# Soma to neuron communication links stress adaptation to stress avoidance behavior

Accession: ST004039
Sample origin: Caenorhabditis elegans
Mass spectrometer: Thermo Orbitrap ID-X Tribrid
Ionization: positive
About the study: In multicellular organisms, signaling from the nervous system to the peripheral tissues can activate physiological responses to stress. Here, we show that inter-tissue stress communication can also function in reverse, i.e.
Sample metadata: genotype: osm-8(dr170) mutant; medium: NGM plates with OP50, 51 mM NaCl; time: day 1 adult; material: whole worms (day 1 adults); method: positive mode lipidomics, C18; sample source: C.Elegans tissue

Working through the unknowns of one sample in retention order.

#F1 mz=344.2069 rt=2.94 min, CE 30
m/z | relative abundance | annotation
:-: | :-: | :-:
88.112 | 1.00 | C5H14N+
248.327 | 0.42 | 
303.815 | 0.41 | 
Result: Tentative composition C17H30NO6+. This ion alone may not settle the call. Estimated probability 0.77. The spectrum may be mixed.

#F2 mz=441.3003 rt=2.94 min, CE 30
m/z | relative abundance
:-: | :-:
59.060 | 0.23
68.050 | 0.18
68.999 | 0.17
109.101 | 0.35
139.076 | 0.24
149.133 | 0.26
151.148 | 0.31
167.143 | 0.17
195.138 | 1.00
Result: Small ions: 167.143 C11H19O+, 151.148 C11H19+, 109.101 C8H13+, 68.050 C4H6N+, 59.060 C2H7N2+. The spectrum may be mixed.

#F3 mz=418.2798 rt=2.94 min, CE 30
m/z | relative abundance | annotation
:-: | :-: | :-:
74.096 | 0.61 | C4H12N+
79.055 | 0.43 | 
88.112 | 1.00 | C5H14N+
99.044 | 0.52 | C5H7O2+
123.081 | 0.49 | C8H11O+
133.119 | 0.46 | 
181.090 | 0.44 | 
242.116 | 0.41 | 
245.058 | 0.45 | 
373.771 | 0.41 | 
Result: Tentative composition C21H40NO7+. A better scan would help confirm this. Estimated probability 0.70. The spectrum may be mixed.

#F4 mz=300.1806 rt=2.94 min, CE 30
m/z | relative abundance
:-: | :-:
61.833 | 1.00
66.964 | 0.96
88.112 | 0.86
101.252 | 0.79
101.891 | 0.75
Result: Tentative composition C15H26NO5+. A better scan would help confirm this. Some main peaks are unassigned, so the spectrum may be mixed.

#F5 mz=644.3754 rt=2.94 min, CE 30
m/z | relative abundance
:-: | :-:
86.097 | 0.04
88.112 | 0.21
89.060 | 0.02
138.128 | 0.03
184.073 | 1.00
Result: Small ions: 88.112 C5H14N+. Formula candidates: C34H55NNaO9+, score 0.09. The spectrum may be mixed.

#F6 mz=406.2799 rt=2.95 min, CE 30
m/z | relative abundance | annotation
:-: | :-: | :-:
78.980 | 0.35 | 
88.112 | 1.00 | C5H14N+
204.049 | 0.41 | C7H10NO6+
249.757 | 0.37 | 
Result: Tentative composition C20H40NO7+. A better scan would help confirm this. Estimated probability 0.83. The spectrum may be mixed.

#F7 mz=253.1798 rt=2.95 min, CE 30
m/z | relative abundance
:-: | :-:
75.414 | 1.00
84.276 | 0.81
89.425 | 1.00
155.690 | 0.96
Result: Tentative composition C15H25O3+. A better scan would help confirm this. Some main peaks are unassigned, so the spectrum may be mixed. The spectrum may be mixed.

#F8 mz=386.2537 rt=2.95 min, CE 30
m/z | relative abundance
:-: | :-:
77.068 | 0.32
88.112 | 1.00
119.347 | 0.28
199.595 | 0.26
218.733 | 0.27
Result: Tentative composition C20H36NO6+. A better scan would help confirm this. The spectrum may be mixed.

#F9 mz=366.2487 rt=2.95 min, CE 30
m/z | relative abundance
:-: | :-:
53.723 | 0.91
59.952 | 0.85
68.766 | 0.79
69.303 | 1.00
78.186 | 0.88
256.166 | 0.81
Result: Tentative composition C17H36NO7+. This ion alone may not settle the call. Some main peaks are unassigned, so the spectrum may be mixed.

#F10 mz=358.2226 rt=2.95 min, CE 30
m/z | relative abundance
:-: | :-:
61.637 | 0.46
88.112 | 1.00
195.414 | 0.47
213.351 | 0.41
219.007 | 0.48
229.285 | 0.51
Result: Tentative composition C18H32NO6+. This ion alone may not settle the call. Some main peaks are unassigned, so the spectrum may be mixed. The spectrum may be mixed.

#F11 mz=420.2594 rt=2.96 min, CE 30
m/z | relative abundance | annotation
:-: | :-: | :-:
66.994 | 0.68 | 
74.096 | 0.79 | C4H12N+
80.012 | 0.69 | 
88.112 | 1.00 | C5H14N+
97.066 | 0.99 | C6H9O+
99.044 | 0.66 | C5H7O2+
130.010 | 0.74 | 
Result: Tentative composition C20H38NO8+. A better scan would help confirm this. Estimated probability 0.83.

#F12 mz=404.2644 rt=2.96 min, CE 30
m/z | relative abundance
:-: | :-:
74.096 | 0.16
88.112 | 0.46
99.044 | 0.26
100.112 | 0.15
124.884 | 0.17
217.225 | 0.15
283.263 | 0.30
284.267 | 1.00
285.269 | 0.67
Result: Tentative composition C20H38NO7+. A better scan would help confirm this.

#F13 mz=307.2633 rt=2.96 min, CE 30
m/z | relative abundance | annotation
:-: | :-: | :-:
71.085 | 0.54 | C5H11+
83.049 | 0.48 | C5H7O+
95.086 | 1.00 | C7H11+
111.081 | 0.45 | 
121.101 | 0.53 | C9H13+
137.096 | 0.59 | C9H13O+
153.055 | 0.44 | 
307.263 | 0.98 | C20H35O2+ precursor
Result: Tentative composition C20H35O2+. Estimated probability 0.81.
Possible structures for C20H34O2 [M+H]+ (probability): CCCC(C)CC(C)CC(C)C=C(C)C1=C(C)C(=O)C(C)O1: 0.10; CC(CCO)CCC1(C)C(C)CCC2(C)C(C=O)=CCCC21: 0.06; CCC1CC(CC)C2C3CC(CC3C(=O)OC(C)(C)CC)C12: 0.05; something else: 0.79

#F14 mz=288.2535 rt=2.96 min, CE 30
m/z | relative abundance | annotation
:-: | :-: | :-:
51.060 | 0.14 | 
88.076 | 0.42 | C4H10NO+
95.904 | 0.15 | 
99.045 | 0.15 | C5H7O2+
106.086 | 1.00 | C4H12NO2+
124.048 | 0.19 | 
217.122 | 0.17 | 
227.201 | 0.30 | C14H27O2+
238.265 | 0.17 | 
270.279 | 0.20 | 
288.255 | 0.20 | C16H34NO3+ precursor
Result: [M+H]+ of C16H33NO3; a weak lead is Lauryl diethanolamide, CCCCCCCCCCCC(=O)N(CCO)CCO or something close to it. A better scan would help confirm this. Estimated probability 0.50. The spectrum may be mixed.
Possible structures for C16H33NO3 [M+H]+ (probability): Lauryl diethanolamide, CCCCCCCCCCCC(=O)N(CCO)CCO: 0.29; something else: 0.71

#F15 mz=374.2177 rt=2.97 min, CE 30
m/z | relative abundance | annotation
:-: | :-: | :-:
55.055 | 0.37 | C4H7+
74.097 | 0.93 | C4H12N+
88.112 | 1.00 | C5H14N+
95.086 | 0.63 | C7H11+
125.097 | 0.42 | 
135.118 | 0.47 | 
194.929 | 0.49 | 
Result: Tentative composition C18H32NO7+. A better scan would help confirm this. Estimated probability 0.83. The spectrum may be mixed.

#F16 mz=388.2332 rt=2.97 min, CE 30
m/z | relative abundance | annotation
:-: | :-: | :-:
53.486 | 0.16 | 
88.112 | 1.00 | C5H14N+
96.155 | 0.17 | 
186.733 | 0.20 | 
Result: Tentative composition C19H34NO7+. This ion alone may not settle the call. Estimated probability 0.70. The spectrum may be mixed.
